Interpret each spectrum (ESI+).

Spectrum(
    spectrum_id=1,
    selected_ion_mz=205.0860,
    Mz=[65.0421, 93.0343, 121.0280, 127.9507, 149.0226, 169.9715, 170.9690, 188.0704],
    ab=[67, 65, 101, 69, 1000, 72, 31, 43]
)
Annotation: Likely Monobutyl phthalate, CCCCOC(=O)c1ccccc1C(=O)O or a close isomer (C12H14O4, [M+H-H2O]+). Class: Benzene and substituted derivatives. Confidence 0.81. It comes off at 92 s.
Chance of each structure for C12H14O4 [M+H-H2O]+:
- Monobutyl phthalate, CCCCOC(=O)c1ccccc1C(=O)O, p=38%
- something else, p=62%
Assigned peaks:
- 93.0343 C6H5O+
- 121.0280 C7H5O2+ loss of C5H8O
- 149.0226 C8H5O3+ loss of C4H8

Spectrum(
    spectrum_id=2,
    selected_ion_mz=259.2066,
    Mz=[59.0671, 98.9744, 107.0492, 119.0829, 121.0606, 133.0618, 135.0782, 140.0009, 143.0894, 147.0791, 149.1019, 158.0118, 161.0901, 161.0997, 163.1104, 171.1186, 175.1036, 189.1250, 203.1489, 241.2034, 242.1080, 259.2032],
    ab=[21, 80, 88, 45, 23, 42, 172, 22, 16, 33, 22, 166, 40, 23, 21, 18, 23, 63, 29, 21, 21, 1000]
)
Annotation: Fragments with one fitting formula: 107.0492 C7H7O+. It comes off at 94 s.

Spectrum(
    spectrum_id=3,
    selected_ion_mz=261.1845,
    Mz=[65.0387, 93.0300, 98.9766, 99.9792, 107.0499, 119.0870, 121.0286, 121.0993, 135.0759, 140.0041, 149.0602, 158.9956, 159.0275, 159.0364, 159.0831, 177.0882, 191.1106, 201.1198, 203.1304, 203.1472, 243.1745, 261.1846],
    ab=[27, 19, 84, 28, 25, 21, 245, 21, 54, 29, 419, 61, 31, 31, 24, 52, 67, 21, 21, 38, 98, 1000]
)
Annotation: Losses from the precursor: H2O to 243.1745. Tentative formulas, best first: C17H25O2+ (38% of fragment height). If C17H25O2+: assigned ions: 243.1745 C17H23O+, 149.0602 C9H9O2+, 121.0286 C7H5O2+, 107.0499 C7H7O+, 65.0387 C5H5+. It comes off at 92 s.

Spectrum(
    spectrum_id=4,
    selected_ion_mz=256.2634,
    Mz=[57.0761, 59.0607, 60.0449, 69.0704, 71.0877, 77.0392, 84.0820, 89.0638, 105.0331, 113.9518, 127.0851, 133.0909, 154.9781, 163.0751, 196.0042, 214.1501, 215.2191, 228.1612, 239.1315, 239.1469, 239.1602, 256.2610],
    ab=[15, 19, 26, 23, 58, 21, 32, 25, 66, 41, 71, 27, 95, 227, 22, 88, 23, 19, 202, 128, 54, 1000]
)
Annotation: Fragments with one fitting formula: 69.0704 C5H9+, 60.0449 C2H6NO+. It comes off at 89 s.

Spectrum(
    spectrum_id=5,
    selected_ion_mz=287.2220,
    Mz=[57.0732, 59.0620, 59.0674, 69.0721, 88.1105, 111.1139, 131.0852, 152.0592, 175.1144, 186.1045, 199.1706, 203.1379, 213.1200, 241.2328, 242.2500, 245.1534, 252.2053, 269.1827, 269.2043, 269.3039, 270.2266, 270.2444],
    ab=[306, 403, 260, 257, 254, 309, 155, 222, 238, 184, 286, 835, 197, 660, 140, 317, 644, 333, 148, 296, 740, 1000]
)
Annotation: Ion formula probably C16H31O4+. A better scan would help confirm this. Some main peaks are unassigned, so the spectrum may be mixed. It comes off at 97 s.

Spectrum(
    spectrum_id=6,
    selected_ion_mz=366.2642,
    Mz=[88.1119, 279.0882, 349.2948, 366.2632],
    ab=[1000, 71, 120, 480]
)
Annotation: Ion formula probably C21H36NO4+. Confidence 0.85. It comes off at 93 s.
Assigned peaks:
- 88.1119 C5H14N+
- 366.2632 C21H36NO4+ (precursor)

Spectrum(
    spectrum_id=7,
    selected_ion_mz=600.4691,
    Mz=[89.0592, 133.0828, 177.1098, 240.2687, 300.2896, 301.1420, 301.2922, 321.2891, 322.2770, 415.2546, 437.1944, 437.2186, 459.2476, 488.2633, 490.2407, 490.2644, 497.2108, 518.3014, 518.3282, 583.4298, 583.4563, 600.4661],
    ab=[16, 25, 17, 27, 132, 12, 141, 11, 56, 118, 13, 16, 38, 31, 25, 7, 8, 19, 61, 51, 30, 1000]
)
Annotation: Ion formula probably C30H66NO10+. It comes off at 94 s.

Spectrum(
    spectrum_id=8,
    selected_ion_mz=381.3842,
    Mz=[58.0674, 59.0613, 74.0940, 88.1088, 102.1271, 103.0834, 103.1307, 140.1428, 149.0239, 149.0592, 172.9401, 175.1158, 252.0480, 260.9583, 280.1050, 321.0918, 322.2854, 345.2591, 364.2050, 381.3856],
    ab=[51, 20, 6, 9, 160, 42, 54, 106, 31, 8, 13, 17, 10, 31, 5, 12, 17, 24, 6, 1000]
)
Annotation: Fragments with one fitting formula: 140.1428 C9H18N+, 102.1271 C6H16N+. It comes off at 93 s.

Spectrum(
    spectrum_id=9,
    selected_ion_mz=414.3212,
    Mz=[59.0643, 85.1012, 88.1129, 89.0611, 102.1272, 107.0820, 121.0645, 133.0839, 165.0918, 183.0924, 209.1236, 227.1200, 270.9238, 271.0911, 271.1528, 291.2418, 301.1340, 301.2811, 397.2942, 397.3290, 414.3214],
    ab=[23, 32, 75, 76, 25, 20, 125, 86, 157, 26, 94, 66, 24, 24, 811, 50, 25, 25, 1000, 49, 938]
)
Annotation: [M+NH4]+ of C23H40O5; a weak lead is CCCCCCC(C)(C)c1ccc(OCCOCCOCCOCCO)cc1 or something close to it. Confidence 0.51. It comes off at 93 s.
Chance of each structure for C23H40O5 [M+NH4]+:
- CCCCCCC(C)(C)c1ccc(OCCOCCOCCOCCO)cc1, p=43%
- nonoxynol 4, CCCCCCCCCc1ccc(OCCOCCOCCOCCO)cc1, p=14%
- CCCCCC(C)(CC)c1ccc(OCCOCCOCCOCCO)cc1, p=3%
- something else, p=40%
Assigned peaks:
- 121.0645 C8H9O+
- 271.1528 C14H23O5+
- 397.2942 C23H41O5+ loss of NH3
- 414.3214 C23H44NO5+ (precursor)

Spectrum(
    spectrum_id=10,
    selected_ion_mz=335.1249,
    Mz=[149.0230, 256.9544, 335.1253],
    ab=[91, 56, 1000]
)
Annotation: Likely Benzyl butyl phthalate, CCCCOC(=O)c1ccccc1C(=O)OCc1ccccc1 or a close isomer (C19H20O4, [M+Na]+). This ion alone may not settle the call. Confidence 0.84. It comes off at 92 s.
Assigned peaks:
- 149.0230 C8H5O3+
- 335.1253 C19H20NaO4+ (precursor)

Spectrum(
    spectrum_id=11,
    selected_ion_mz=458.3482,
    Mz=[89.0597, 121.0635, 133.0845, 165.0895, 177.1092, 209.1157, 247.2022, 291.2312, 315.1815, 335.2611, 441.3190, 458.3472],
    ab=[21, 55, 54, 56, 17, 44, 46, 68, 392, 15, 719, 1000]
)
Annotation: Ion formula probably C25H48NO6+. A better scan would help confirm this. Confidence 0.64. It comes off at 91 s.
Chance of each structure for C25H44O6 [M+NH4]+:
- CCCCCCCCCc1ccc(OCCOCCOCCOCCOCCO)cc1, p=10%
- CCCCCCC(C)(C)c1ccc(OCCOCCOCCOCCOCCO)cc1, p=3%
- something else, p=87%
Assigned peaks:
- 209.1157 C12H17O3+
- 315.1815 C16H27O6+
- 441.3190 C25H45O6+ loss of NH3
- 458.3472 C25H48NO6+ (precursor)

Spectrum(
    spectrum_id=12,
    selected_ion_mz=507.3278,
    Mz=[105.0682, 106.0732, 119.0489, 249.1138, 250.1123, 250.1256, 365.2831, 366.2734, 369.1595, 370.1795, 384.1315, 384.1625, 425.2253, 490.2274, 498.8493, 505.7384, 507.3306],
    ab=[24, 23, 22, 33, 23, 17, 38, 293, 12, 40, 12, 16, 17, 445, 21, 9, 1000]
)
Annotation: Ion formula probably C27H48NaO7+. This ion alone may not settle the call. It comes off at 88 s.

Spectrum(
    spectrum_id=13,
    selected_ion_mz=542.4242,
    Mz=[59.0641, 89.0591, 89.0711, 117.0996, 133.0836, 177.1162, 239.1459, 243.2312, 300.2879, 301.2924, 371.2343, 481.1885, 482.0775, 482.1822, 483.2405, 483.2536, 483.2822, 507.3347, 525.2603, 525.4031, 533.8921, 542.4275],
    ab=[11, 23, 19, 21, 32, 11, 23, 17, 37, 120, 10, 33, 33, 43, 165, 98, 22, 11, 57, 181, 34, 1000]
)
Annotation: Ion formula probably C27H60NO9+. A better scan would help confirm this. It comes off at 88 s.

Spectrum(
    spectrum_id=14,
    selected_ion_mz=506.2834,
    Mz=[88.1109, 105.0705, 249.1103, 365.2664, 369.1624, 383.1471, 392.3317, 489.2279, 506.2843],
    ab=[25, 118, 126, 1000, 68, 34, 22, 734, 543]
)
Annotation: Losses from the precursor: C2H8NO4P to 365.2664. Fragments with one fitting formula: 105.0705 C8H9+. It comes off at 85 s.

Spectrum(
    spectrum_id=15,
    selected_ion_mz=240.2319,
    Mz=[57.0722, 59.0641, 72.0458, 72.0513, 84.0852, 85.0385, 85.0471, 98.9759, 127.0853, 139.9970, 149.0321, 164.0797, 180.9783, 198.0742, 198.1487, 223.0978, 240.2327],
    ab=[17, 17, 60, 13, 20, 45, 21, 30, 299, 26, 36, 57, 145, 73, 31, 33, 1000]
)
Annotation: Ion formula probably C15H30NO+. This ion alone may not settle the call. It comes off at 86 s.

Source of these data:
Organism: Mus musculus
Study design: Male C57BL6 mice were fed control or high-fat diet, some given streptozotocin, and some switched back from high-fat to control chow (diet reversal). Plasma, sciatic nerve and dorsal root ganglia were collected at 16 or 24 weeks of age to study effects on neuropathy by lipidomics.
Material: dorsal root ganglia
Treatment: high-fat diet
Strain: C57BL/6
Time: 16 weeks of age
Study: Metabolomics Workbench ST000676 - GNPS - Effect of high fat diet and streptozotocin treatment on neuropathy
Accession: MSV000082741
